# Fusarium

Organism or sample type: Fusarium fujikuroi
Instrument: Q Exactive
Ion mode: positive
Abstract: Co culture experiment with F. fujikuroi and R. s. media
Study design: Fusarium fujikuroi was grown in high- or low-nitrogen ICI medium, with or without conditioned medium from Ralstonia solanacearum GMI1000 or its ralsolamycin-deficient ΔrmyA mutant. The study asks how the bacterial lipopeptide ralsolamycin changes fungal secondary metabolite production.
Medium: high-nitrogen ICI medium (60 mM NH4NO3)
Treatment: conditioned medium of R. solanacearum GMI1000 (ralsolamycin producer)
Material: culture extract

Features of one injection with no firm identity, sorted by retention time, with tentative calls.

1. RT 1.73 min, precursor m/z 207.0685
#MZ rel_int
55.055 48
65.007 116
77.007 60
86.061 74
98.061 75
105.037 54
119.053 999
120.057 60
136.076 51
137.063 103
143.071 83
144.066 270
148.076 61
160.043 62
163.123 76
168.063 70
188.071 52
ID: By mass alone: 144.066 C6H10NO3+. Ranked ion formulas (unconfirmed): C8H15O4S+ 0.32. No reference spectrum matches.

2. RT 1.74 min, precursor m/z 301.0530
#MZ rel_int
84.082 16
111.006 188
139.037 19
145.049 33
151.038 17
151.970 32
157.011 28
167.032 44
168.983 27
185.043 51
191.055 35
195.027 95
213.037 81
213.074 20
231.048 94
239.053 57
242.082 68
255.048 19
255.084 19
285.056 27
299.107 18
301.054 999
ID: Likely formula C10H14O9 ([M+Na]+, ion C10H14NaO9+). Another ion of the same compound would help confirm this.
Peaks: 301.054 = C10H14NaO9+ (precursor) | 255.048 = C9H12NaO7+ (loss of CH2O2) | 239.053 = C9H12NaO6+ (loss of CH2O3) | 231.048 = C7H12NaO7+ (loss of C3H2O2) | 213.074 = C8H14NaO5+ (loss of C2O4) | 213.037 = C7H10NaO6+ (loss of C3H4O3) | 195.027 = C7H8NaO5+ | 191.055 = C7H11O6+ | 185.043 = C6H10NaO5+ | 167.032 = C6H8NaO4+ | 157.011 = C4H6NaO5+ | 151.038 = C6H8NaO3+ | 145.049 = C6H9O4+ | 139.037 = C5H8NaO3+ | 111.006 = C3H4NaO3+

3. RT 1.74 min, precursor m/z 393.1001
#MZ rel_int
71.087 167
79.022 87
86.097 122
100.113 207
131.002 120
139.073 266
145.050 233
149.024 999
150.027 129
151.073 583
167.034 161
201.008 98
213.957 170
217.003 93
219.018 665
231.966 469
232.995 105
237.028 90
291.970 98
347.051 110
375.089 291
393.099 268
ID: By mass alone: 100.113 C6H14N+, 86.097 C5H12N+. No confident formula. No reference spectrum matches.

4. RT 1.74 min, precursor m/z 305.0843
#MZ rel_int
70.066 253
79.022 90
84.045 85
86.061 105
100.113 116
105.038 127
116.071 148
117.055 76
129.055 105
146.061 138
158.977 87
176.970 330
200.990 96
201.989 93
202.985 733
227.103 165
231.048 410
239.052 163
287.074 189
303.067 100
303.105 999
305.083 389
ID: Losses from the precursor: H2O to 287.074. By mass alone: 129.055 C6H9O3+, 117.055 C5H9O3+, 116.071 C5H10NO2+, 100.113 C6H14N+, 86.061 C4H8NO+, 84.045 C4H6NO+. No confident formula. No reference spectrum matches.

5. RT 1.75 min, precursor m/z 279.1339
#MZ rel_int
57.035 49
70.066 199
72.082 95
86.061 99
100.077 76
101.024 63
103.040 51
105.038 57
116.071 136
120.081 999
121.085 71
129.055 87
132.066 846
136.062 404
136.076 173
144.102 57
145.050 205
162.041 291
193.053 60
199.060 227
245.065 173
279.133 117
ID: Tentatively NC(Cc1ccccc1)C(=O)N1CC(O)CC1C(=O)O or a related isomer (C14H18N2O4, [M+H]+).
Peaks: 279.133 = C14H19N2O4+ (precursor) | 145.050 = C6H9O4+ | 144.102 = C7H14NO2+ | 136.076 = C8H10NO+ | 132.066 = C5H10NO3+ | 129.055 = C6H9O3+ | 120.081 = C8H10N+ | 116.071 = C5H10NO2+ | 103.040 = C4H7O3+ | 101.024 = C4H5O3+ | 100.077 = C5H10NO+ | 86.061 = C4H8NO+ | 72.082 = C4H10N+ | 70.066 = C4H8N+ | 57.035 = C3H5O+
Structure candidates for C14H18N2O4 [M+H]+, most likely first: NC(Cc1ccccc1)C(=O)N1CC(O)CC1C(=O)O 0.57 | NC(Cc1ccccc1)C(=O)OC1CCNC1C(=O)O 0.05 | something else 0.38

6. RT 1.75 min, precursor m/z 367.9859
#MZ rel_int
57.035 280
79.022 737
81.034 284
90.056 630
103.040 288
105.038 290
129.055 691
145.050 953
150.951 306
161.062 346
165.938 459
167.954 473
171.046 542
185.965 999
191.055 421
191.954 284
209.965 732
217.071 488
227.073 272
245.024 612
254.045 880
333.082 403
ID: Losses from the precursor: C6H8O6 to 191.954. By mass alone: 129.055 C6H9O3+, 103.040 C4H7O3+, 90.056 C3H8NO2+, 81.034 C5H5O+. Ranked ion formulas (unconfirmed): C9H12N3O7P2S+ 0.17. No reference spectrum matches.

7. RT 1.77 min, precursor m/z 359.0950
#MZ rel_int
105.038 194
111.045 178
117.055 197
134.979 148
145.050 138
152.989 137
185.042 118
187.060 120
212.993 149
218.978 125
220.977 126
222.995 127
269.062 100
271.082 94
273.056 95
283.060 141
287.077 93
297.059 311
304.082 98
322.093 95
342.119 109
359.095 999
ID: By mass alone: 117.055 C5H9O3+, 111.045 C6H7O2+. No confident formula. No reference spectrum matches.

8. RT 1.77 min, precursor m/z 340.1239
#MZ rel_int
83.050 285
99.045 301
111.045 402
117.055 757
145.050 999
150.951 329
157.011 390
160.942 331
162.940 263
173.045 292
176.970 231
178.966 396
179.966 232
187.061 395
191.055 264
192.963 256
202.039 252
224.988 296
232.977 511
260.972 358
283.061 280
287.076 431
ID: Likely formula C12H18O10 ([M+NH4]+, ion C12H22NO10+).
Peaks: 224.988 = C5H5O10+ | 191.055 = C7H11O6+ | 187.061 = C8H11O5+ | 173.045 = C7H9O5+ | 145.050 = C6H9O4+ | 117.055 = C5H9O3+ | 111.045 = C6H7O2+ | 99.045 = C5H7O2+ | 83.050 = C5H7O+

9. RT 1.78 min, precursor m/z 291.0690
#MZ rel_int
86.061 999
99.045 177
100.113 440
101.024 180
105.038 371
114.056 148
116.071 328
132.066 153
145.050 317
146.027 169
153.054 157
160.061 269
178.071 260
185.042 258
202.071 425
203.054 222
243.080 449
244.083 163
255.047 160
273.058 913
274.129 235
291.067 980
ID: By mass alone: 132.066 C5H10NO3+, 116.071 C5H10NO2+, 114.056 C5H8NO2+, 101.024 C4H5O3+, 99.045 C5H7O2+, 86.061 C4H8NO+. No confident formula. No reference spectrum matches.

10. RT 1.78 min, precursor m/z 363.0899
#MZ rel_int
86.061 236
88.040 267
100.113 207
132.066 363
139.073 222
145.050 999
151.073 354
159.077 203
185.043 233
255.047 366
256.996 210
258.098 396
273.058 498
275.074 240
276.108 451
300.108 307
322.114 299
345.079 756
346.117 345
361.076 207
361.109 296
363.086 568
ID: By mass alone: 159.077 C6H11N2O3+, 132.066 C5H10NO3+, 100.113 C6H14N+, 88.040 C3H6NO2+, 86.061 C4H8NO+. No confident formula. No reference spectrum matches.

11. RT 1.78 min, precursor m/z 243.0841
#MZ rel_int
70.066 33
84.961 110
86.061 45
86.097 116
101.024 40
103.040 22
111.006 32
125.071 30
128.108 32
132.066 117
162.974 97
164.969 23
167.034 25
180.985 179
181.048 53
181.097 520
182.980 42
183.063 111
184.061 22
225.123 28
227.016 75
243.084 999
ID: Losses from the precursor: C2H4O2 to 183.063. By mass alone: 132.066 C5H10NO3+, 125.071 C6H9N2O+, 101.024 C4H5O3+, 86.061 C4H8NO+. No confident formula. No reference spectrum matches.

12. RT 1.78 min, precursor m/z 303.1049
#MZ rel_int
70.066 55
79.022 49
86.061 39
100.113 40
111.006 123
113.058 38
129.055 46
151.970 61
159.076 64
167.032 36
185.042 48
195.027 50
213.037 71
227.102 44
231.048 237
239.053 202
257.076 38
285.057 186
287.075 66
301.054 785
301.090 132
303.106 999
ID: Tentative composition C11H20NaO8+. This scan alone may not settle the call.

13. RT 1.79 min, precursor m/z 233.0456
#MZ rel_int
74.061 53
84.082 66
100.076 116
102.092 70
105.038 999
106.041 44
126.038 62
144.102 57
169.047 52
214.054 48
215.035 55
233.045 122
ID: By mass alone: 100.076 C5H10NO+, 84.082 C5H10N+. No confident formula. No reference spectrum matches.

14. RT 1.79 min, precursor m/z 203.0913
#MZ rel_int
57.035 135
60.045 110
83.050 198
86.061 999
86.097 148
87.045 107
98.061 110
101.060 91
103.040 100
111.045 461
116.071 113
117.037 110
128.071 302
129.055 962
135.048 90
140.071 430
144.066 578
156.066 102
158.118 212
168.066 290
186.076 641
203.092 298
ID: Losses from the precursor: C6H10O4 to 57.035. By mass alone: 144.066 C6H10NO3+, 140.071 C7H10NO2+, 129.055 C6H9O3+, 128.071 C6H10NO2+, 111.045 C6H7O2+, 103.040 C4H7O3+, 101.060 C5H9O2+, 98.061 C5H8NO+, 87.045 C4H7O2+, 86.061 C4H8NO+, 83.050 C5H7O+. No confident formula. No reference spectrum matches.

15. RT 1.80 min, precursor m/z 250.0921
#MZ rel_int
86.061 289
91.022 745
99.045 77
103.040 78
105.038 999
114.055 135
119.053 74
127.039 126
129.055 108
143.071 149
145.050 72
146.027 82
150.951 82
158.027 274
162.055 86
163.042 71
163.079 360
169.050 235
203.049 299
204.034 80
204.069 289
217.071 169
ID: By mass alone: 129.055 C6H9O3+, 127.039 C6H7O3+, 114.055 C5H8NO2+, 103.040 C4H7O3+, 99.045 C5H7O2+, 86.061 C4H8NO+. Ranked ion formulas (unconfirmed): C10H20NO2S2+ 0.29. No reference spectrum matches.

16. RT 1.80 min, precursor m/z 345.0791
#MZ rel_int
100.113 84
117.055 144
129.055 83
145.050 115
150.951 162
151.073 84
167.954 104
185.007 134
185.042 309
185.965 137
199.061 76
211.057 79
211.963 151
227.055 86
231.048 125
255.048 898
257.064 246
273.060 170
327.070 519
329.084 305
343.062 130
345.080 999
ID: Likely formula C12H18O10 ([M+Na]+, ion C12H18NaO10+). Another ion of the same compound would help confirm this.
Peaks: 345.080 = C12H18NaO10+ (precursor) | 327.070 = C12H16NaO9+ (loss of H2O) | 273.060 = C9H14NaO8+ (loss of C3H4O2) | 257.064 = C9H14NaO7+ (loss of C3H4O3) | 255.048 = C9H12NaO7+ (loss of C3H6O3) | 231.048 = C7H12NaO7+ | 211.057 = C8H12NaO5+ | 199.061 = C9H11O5+ | 185.042 = C6H10NaO5+ | 185.007 = C5H6NaO6+ | 151.073 = C7H12NaO2+ | 145.050 = C6H9O4+ | 129.055 = C6H9O3+ | 117.055 = C5H9O3+

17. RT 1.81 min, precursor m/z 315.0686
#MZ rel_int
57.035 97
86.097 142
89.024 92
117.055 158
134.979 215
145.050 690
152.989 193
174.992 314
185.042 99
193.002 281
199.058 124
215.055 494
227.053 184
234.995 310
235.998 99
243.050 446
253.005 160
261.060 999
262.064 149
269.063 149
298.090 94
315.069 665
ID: By mass alone: 117.055 C5H9O3+, 89.024 C3H5O3+, 86.097 C5H12N+. No confident formula. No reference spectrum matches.

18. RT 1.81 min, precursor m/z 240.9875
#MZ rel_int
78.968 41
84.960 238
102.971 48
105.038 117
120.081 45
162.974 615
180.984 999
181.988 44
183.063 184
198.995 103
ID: Reads as inorganic or metal-containing ion.

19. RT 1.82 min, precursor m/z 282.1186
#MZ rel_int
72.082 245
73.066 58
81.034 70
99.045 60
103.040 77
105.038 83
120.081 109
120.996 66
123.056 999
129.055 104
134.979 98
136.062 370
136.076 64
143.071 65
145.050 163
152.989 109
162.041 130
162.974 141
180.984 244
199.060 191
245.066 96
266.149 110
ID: Losses from the precursor: C6H10O4 to 136.062. By mass alone: 136.062 C5H6N5+, 129.055 C6H9O3+, 123.056 C6H7N2O+, 103.040 C4H7O3+, 99.045 C5H7O2+, 81.034 C5H5O+. No confident formula. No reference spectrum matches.

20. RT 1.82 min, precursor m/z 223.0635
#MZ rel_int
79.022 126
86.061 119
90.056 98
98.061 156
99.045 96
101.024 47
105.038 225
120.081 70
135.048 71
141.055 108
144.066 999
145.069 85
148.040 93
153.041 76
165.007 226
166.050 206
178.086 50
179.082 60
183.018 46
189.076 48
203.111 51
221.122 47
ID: By mass alone: 144.066 C6H10NO3+, 120.081 C8H10N+, 99.045 C5H7O2+. No confident formula. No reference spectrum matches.

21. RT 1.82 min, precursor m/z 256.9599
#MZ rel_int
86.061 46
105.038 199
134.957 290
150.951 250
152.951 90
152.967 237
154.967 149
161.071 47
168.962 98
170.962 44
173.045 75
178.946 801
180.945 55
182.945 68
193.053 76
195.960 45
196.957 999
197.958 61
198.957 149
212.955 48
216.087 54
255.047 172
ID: Reads as inorganic or metal-containing ion.

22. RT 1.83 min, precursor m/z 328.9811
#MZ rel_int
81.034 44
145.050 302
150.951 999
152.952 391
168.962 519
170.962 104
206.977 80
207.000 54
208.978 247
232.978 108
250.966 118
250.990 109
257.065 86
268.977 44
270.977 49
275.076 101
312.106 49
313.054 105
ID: Reads as inorganic or metal-containing ion.
